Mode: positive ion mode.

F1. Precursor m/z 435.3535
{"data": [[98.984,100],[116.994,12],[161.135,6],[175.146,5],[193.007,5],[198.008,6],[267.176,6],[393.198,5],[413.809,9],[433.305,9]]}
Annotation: Tentative composition C24H48N2NaO3+. A better scan would help confirm this. Estimated probability 0.66. It comes off at 7.8 min.
Chance of each structure for C24H48N2O3 [M+Na]+: 34% 2-amino-6-(octadecanoylamino)hexanoic acid, CCCCCCCCCCCCCCCCCC(=O)NCCCCC(N)C(=O)O; 66% other

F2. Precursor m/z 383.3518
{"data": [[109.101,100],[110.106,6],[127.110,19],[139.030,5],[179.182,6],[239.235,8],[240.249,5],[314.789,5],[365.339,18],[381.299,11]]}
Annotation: Composition C24H47O3+; not identified further. A better scan would help confirm this. Estimated probability 0.96. It comes off at 7.8 min.
Assigned peaks: 109.101: C8H13+; 365.339: C24H45O2+

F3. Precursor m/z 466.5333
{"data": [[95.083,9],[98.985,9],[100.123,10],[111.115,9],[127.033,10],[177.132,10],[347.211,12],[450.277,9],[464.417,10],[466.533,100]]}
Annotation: Tentative composition C32H68N+. It comes off at 7.9 min.

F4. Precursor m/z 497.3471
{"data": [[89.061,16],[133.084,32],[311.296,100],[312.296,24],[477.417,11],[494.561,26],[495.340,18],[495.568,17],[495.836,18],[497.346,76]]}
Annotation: Tentative composition C28H49O7+. It comes off at 7.9 min.

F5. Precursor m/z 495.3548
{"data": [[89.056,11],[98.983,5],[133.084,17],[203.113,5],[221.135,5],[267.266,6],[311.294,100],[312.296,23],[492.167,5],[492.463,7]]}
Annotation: Tentative composition C24H52N2O6P+. A better scan would help confirm this. Estimated probability 0.81. It comes off at 7.9 min.
Assigned peaks: 98.983: H4O4P+; 311.294: C20H39O2+

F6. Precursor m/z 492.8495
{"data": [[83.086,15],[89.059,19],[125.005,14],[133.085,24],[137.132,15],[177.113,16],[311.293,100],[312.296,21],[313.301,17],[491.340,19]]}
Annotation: Low-mass fragments fit 137.132 C10H17+, 89.059 C4H9O2+, 83.086 C6H11+. Possible markers: 89.059 (polyethylene glycol unit). It comes off at 7.9 min.

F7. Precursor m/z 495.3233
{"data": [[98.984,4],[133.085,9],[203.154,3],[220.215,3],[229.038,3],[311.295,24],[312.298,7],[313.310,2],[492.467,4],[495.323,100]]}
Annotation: Unassigned. It comes off at 7.9 min.

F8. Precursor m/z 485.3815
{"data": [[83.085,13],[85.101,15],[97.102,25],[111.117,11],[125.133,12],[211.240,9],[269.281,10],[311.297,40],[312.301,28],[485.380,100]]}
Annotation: Tentative composition C28H53O6+. A better scan would help confirm this. It comes off at 7.9 min.

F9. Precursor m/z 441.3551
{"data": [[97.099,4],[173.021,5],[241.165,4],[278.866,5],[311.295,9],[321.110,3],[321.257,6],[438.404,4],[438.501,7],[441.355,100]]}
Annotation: Tentative composition C26H49O5+. A better scan would help confirm this. It comes off at 8.0 min.

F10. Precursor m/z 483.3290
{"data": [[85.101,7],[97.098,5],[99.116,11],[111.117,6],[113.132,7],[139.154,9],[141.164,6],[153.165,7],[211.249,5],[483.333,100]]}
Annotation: Low-mass fragments fit 141.164 C10H21+, 113.132 C8H17+, 111.117 C8H15+, 99.116 C7H15+, 85.101 C6H13+. It comes off at 8.0 min.

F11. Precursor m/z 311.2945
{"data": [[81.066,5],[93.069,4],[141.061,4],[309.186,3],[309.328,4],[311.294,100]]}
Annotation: Likely formula C20H38O2 ([M+H]+, ion C20H39O2+). It comes off at 8.0 min.

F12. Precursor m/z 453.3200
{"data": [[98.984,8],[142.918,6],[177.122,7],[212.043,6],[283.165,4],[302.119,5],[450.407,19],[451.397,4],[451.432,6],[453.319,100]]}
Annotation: Tentative composition C24H46NaO6+. A better scan would help confirm this. It comes off at 8.0 min.

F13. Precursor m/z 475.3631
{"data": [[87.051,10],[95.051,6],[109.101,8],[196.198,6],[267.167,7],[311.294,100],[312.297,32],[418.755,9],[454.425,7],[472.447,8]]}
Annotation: Tentative composition C26H51O7+. Estimated probability 0.81. It comes off at 8.1 min.
Assigned peaks: 109.101: C8H13+; 311.294: C20H39O2+
Chance of each structure for C26H50O7 [M+H]+: 17% 2-[2-[2-(2-octadecanoyloxyethoxy)ethoxy]ethoxy]acetic acid, CCCCCCCCCCCCCCCCCC(=O)OCCOCCOCCOCC(=O)O; 7% CCCCCCCCCCCCCCCC(CC(=O)OCC)OC1OC(C)C(O)C(O)C1O; 3% CCCCCCCCCOC(=O)CCCCCCCCCCOC1OC(C)C(O)C(O)C1O (in silico); 73% other

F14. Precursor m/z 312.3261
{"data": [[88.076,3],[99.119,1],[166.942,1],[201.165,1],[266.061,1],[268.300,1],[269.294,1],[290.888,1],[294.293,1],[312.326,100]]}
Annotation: Tentative composition C20H42NO+. It comes off at 8.1 min.

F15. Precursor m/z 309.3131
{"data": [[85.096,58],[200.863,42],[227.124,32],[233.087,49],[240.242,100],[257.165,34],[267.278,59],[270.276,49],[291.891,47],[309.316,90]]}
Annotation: Tentative composition C21H41O+. A better scan would help confirm this. Some main peaks are unassigned, so the spectrum may be mixed. It comes off at 8.1 min.

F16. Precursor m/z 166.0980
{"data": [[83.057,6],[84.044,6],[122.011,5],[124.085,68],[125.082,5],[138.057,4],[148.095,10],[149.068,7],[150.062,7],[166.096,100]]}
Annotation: Tentative composition C8H12N3O+. A better scan would help confirm this. It comes off at 8.1 min.

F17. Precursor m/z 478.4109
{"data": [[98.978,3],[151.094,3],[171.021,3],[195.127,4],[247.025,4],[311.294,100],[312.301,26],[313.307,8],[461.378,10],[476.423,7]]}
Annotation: Composition C26H56NO6+; not identified further. Some main peaks are unassigned, so the spectrum may be mixed. It comes off at 8.2 min.

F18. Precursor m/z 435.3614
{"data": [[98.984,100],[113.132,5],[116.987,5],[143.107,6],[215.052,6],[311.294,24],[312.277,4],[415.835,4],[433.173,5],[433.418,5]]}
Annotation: Tentative composition C24H52O4P+. Estimated probability 0.61. It comes off at 8.2 min.
Assigned peaks: 98.984: H4O4P+; 113.132: C8H17+
Chance of each structure for C24H51O4P [M+H]+: 49% didodecyl hydrogen phosphate, CCCCCCCCCCCCOP(=O)(O)OCCCCCCCCCCCC; 51% other

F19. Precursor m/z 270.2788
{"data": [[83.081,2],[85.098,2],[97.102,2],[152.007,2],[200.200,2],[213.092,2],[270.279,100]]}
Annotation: Composition C17H36NO+; not identified further. It comes off at 8.2 min.

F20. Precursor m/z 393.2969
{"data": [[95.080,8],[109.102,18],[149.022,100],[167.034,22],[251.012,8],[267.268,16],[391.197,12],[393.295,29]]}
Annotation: Tentative composition C22H42NaO4+. It comes off at 8.3 min.

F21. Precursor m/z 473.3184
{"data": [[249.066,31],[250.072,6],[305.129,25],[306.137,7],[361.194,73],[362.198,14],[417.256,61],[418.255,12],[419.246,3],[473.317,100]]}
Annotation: Likely formula C29H45O3P ([M+H]+, ion C29H46O3P+). Estimated probability 0.93. It comes off at 8.4 min.
Assigned peaks: 249.066: C13H14O3P+; 305.129: C17H22O3P+; 306.137: C17H23O3P+•; 417.256: C25H38O3P+; 473.317: C29H46O3P+ (precursor)
Chance of each structure for C29H45O3P [M+H]+: 25% CC(C)(C)c1ccc(OP(C)(=O)Oc2ccc(C(C)(C)C)cc2C(C)(C)C)c(C(C)(C)C)c1; 14% bis(2,4-ditert-butylphenyl) methyl phosphite, COP(Oc1ccc(C(C)(C)C)cc1C(C)(C)C)Oc1ccc(C(C)(C)C)cc1C(C)(C)C; 11% Cc1cc(C(C)(C)C)c(OP(O)Oc2ccc(C(C)(C)C)cc2C(C)(C)C)c(C(C)(C)C)c1; 50% other

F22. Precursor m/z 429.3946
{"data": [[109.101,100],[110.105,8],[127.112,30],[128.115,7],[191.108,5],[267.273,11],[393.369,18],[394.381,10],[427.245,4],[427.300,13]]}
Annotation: Composition C26H53O4+; not identified further. A better scan would help confirm this. Estimated probability 0.91. It comes off at 8.4 min.
Assigned peaks: 109.101: C8H13+; 127.112: C8H15O+

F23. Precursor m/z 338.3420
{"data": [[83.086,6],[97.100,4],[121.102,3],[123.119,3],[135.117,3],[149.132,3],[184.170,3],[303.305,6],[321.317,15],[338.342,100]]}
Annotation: Tentatively the lipid FA 22:1 amide (C22H43NO, [M+H]+). Estimated probability 0.50. It comes off at 8.4 min.
Assigned peaks: 83.086: C6H11+; 97.100: C7H13+; 121.102: C9H13+; 135.117: C10H15+; 149.132: C11H17+; 184.170: C11H22NO+; 303.305: C22H39+; 338.342: C22H44NO+ (precursor)

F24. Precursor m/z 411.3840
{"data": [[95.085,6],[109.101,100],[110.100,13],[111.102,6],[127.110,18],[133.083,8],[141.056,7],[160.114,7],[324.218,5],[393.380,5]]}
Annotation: Likely formula C26H50O3 ([M+H]+, ion C26H51O3+). A better scan would help confirm this. Estimated probability 0.72. It comes off at 8.4 min.
Assigned peaks: 95.085: C7H11+; 109.101: C8H13+

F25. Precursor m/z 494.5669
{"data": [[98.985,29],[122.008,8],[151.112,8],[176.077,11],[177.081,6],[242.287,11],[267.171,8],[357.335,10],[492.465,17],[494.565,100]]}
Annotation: Tentative composition C34H72N+. A better scan would help confirm this. It comes off at 8.4 min.

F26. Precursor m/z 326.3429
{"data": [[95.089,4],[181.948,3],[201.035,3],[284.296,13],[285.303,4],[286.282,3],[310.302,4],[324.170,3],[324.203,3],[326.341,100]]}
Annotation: Composition C21H44NO+; not identified further. A better scan would help confirm this. It comes off at 8.4 min.

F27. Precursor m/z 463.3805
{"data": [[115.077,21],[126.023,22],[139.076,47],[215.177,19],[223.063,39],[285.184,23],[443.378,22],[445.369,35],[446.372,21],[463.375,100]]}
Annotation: Composition C29H51O4+; not identified further. A better scan would help confirm this. Some main peaks are unassigned, so the spectrum may be mixed. It comes off at 8.5 min.

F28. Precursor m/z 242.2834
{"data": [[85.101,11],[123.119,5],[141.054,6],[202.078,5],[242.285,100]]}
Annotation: Composition C16H36N+; not identified further. It comes off at 8.6 min.

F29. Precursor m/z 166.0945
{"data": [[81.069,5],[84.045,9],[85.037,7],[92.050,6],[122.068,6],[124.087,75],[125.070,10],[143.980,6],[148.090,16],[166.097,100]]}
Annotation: Likely formula C8H11N3O ([M+H]+, ion C8H12N3O+). Estimated probability 0.86. It comes off at 8.6 min.
Assigned peaks: 81.069: C6H9+; 84.045: C4H6NO+; 92.050: C6H6N+; 124.087: C6H10N3+; 125.070: C6H9N2O+; 166.097: C8H12N3O+ (precursor)
Chance of each structure for C8H11N3O [M+H]+: 8% CC(=O)Nc1ccc(C)c(N)n1 (in silico); 4% CC(=O)Nc1cc(C)cc(N)n1 (in silico); 3% CC(=O)Nc1nc(N)ccc1C (in silico); 85% other

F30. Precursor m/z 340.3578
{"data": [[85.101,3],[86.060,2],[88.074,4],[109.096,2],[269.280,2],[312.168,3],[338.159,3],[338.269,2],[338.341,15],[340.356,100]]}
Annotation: Likely formula C22H45NO ([M+H]+, ion C22H46NO+). It comes off at 8.6 min.

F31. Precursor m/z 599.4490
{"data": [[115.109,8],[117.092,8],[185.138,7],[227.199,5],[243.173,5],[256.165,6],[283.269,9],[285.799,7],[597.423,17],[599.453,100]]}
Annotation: Tentative composition C34H63O8+. A better scan would help confirm this. It comes off at 8.7 min.

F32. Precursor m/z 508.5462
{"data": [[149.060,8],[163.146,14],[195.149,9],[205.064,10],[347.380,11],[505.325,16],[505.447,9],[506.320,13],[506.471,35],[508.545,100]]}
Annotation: Tentative composition C34H70NO+. A better scan would help confirm this. It comes off at 8.7 min.

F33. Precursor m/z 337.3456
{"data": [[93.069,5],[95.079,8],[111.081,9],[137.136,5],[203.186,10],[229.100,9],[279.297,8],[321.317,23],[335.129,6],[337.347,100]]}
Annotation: Composition C23H45O+; not identified further. A better scan would help confirm this. It comes off at 8.7 min.

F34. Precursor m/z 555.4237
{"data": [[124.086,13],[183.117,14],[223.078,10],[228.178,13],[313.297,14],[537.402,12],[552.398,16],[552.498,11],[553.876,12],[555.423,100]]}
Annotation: Composition C30H60NaO7+; not identified further. A better scan would help confirm this. It comes off at 8.7 min.

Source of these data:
Sample origin: Homo sapiens
Acquired on: maXis
Study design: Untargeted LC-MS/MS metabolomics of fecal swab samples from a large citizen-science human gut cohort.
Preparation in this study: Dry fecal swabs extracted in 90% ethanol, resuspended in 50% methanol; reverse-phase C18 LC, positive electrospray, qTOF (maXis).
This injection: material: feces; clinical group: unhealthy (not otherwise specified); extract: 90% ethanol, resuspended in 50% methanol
Study: AmericanGut3K dataset
